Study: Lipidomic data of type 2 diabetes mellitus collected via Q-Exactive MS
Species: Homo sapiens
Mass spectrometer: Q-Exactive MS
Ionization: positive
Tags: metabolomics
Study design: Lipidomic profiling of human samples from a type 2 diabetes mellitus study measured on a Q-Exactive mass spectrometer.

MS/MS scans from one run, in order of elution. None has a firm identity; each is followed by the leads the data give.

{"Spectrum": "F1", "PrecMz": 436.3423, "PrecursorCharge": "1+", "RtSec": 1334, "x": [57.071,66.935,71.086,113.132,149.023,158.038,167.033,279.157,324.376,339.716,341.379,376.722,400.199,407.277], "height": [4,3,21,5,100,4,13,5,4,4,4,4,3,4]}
Ion C26H46NO4+, likely [M+NH4]+ of C26H42O4; structure open. Likely class: Benzene and substituted derivatives. A better scan would help confirm this.
Annotated peaks: 167.033 = C8H7O4+; 149.023 = C8H5O3+; 113.132 = C8H17+; 71.086 = C5H11+

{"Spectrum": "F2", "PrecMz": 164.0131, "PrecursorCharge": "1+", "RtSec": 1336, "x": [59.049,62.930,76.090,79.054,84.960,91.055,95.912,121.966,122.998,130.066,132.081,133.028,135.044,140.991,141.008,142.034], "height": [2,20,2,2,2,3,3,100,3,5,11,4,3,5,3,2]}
Losses from the precursor: C3H6 to 121.966. Formula: undetermined. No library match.

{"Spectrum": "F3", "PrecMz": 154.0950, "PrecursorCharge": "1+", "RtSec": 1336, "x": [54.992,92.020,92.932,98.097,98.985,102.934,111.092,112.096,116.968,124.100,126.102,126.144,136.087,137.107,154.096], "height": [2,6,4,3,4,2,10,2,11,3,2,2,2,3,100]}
Composition C5H13N3NaO+; not identified further. Another ion of the same compound would help confirm this.

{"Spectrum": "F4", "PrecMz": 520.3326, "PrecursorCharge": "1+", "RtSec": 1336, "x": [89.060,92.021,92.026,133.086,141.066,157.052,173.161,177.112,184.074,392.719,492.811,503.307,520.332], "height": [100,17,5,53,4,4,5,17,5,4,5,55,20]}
Tentatively undecaethylene glycol, OCCOCCOCCOCCOCCOCCOCCOCCOCCOCCOCCO (C22H46O12, [M+NH4]+).
Possible structures for C22H46O12 [M+NH4]+ (probability): 60% undecaethylene glycol, OCCOCCOCCOCCOCCOCCOCCOCCOCCOCCOCCO; 40% other
Annotated peaks: 520.332 = C22H50NO12+ precursor; 503.307 = C22H47O12+ loss of NH3; 177.112 = C8H17O4+; 133.086 = C6H13O3+; 89.060 = C4H9O2+

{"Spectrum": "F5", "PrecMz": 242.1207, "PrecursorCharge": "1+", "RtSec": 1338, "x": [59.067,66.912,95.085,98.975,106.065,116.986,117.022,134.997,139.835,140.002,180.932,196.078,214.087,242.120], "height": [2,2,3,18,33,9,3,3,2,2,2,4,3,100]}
Tentative composition C12H20NO2S+. This spectrum alone may not be enough to confirm it.
Annotated peaks: 242.120 = C12H20NO2S+ precursor; 106.065 = C7H8N+; 95.085 = C7H11+

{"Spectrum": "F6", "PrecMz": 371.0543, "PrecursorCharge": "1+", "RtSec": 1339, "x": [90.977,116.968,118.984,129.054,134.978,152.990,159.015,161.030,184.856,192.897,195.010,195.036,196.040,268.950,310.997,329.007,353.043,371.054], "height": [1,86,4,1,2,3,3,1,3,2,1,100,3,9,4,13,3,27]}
Reads as metal adduct ion.

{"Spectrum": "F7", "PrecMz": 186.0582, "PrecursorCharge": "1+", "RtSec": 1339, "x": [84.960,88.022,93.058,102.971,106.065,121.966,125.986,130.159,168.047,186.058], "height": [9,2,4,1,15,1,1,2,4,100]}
Tentative composition C8H12NO2S+.
Annotated peaks: 186.058 = C8H12NO2S+ precursor; 168.047 = C8H10NOS+ loss of H2O; 106.065 = C7H8N+ loss of CH4O2S; 93.058 = C6H7N+•; 88.022 = C3H6NS+ loss of C5H6O2

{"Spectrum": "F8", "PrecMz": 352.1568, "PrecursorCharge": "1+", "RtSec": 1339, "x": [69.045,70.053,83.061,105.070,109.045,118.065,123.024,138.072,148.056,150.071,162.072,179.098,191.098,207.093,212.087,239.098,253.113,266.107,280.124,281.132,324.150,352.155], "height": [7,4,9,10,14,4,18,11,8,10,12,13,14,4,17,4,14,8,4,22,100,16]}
Fragments with one fitting formula: 105.070 C8H9+, 83.061 C4H7N2+, 69.045 C3H5N2+. Formula: undetermined. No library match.

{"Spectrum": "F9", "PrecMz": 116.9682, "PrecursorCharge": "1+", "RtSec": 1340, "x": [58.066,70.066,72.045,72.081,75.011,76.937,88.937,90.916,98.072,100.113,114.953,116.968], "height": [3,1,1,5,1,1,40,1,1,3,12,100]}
Reads as inorganic or metal-containing ion.

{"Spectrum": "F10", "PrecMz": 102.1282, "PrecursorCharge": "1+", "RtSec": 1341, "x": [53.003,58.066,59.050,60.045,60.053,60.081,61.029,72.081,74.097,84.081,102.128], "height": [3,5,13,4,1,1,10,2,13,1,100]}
Tentative composition C6H16N+.

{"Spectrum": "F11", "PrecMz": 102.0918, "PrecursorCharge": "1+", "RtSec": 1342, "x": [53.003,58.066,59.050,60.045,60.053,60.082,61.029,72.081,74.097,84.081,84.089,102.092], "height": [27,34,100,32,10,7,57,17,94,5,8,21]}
Tentative composition C5H12NO+.
Annotated peaks: 102.092 = C5H12NO+ precursor; 84.081 = C5H10N+ loss of H2O; 74.097 = C4H12N+ loss of CO; 72.081 = C4H10N+ loss of CH2O; 60.082 = C3H10N+ loss of C2H2O; 60.045 = C2H6NO+ loss of C3H6; 59.050 = C3H7O+ loss of C2H5N; 58.066 = C3H8N+ loss of C2H4O

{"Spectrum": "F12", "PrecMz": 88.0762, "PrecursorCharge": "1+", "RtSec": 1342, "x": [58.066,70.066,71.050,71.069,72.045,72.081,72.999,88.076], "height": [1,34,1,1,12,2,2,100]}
Ion C4H10NO+, likely [M+H]+ of C4H9NO; structure open.
Annotated peaks: 88.076 = C4H10NO+ precursor; 72.045 = C3H6NO+ loss of CH4; 70.066 = C4H8N+ loss of H2O

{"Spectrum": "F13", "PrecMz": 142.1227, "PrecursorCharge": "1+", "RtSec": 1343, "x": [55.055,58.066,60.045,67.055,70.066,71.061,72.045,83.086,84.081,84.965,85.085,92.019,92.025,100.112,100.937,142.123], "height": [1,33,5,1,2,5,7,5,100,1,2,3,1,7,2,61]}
Ion C8H16NO+, likely [M+H]+ of C8H15NO; structure open.
Annotated peaks: 142.123 = C8H16NO+ precursor; 100.112 = C6H14N+ loss of C2H2O; 84.081 = C5H10N+ loss of C3H6O; 83.086 = C6H11+ loss of C2H5NO; 72.045 = C3H6NO+ loss of C5H10; 60.045 = C2H6NO+ loss of C6H10; 58.066 = C3H8N+ loss of C5H8O

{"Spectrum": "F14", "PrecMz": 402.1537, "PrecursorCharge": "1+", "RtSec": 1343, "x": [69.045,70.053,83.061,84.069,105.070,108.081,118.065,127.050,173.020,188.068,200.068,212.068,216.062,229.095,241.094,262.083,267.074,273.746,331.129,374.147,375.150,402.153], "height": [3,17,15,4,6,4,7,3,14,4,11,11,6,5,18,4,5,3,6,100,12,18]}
Fragments with one fitting formula: 118.065 C8H8N+, 105.070 C8H9+, 83.061 C4H7N2+. Formula: undetermined. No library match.

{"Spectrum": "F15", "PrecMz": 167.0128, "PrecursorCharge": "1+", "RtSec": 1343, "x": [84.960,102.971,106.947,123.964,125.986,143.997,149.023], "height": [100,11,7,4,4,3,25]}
Reads as inorganic or metal-containing ion.

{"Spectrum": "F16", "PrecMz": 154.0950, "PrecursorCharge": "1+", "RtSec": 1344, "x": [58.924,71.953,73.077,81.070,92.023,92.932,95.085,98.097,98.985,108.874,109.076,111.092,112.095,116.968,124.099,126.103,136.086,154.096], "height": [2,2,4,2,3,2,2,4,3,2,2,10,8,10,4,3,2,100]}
Composition C5H13N3NaO+; not identified further. Another ion of the same compound would help confirm this.

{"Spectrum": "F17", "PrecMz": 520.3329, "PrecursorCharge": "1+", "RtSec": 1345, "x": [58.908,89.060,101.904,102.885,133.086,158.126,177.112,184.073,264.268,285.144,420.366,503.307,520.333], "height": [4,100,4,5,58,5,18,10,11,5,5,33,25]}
Tentatively undecaethylene glycol, OCCOCCOCCOCCOCCOCCOCCOCCOCCOCCOCCO (C22H46O12, [M+NH4]+).
Possible structures for C22H46O12 [M+NH4]+ (probability): 61% undecaethylene glycol, OCCOCCOCCOCCOCCOCCOCCOCCOCCOCCOCCO; 39% other
Annotated peaks: 520.333 = C22H50NO12+ precursor; 503.307 = C22H47O12+ loss of NH3; 177.112 = C8H17O4+; 133.086 = C6H13O3+; 89.060 = C4H9O2+

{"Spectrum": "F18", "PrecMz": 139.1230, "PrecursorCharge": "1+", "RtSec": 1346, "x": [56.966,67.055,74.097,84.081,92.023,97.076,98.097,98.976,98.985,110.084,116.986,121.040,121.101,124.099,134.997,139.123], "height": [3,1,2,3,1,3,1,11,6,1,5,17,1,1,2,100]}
Tentative composition C8H15N2+. This spectrum alone may not be enough to confirm it.

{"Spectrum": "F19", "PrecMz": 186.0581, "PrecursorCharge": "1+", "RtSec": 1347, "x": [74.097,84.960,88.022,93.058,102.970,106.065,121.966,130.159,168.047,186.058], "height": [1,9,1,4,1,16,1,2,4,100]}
Tentative composition C8H12NO2S+.
Annotated peaks: 186.058 = C8H12NO2S+ precursor; 168.047 = C8H10NOS+ loss of H2O; 106.065 = C7H8N+ loss of CH4O2S; 93.058 = C6H7N+•; 88.022 = C3H6NS+ loss of C5H6O2

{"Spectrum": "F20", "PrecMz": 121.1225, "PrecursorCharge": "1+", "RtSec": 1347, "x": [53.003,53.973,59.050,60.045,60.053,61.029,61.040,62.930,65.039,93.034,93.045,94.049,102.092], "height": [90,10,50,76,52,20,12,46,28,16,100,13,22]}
Formula: undetermined. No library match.

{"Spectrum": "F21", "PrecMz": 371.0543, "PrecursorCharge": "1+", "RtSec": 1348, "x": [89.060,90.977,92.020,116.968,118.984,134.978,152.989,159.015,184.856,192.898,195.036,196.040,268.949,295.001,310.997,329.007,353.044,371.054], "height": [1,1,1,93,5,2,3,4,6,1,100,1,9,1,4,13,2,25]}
Reads as metal adduct ion.

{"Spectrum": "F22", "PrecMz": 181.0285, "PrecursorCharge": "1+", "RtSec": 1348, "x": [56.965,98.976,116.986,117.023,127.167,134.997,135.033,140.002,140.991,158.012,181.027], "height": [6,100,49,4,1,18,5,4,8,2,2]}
Likely calcium adduct ion: CaC6H9N2O2+.
